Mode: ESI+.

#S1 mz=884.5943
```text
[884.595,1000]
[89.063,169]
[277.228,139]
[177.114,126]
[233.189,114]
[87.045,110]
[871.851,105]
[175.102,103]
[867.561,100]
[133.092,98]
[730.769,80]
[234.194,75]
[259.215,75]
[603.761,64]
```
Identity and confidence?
Mass differences fit NH3 to 867.561. By mass alone: 87.045 C4H7O2+. Elutes at 549 s.

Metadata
Species: Citrus sinensis
MS platform: maXis 4G
Study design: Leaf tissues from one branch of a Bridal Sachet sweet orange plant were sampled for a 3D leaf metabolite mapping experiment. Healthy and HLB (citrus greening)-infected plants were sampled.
Extract: ethanol (100%)
Material: leaf
Data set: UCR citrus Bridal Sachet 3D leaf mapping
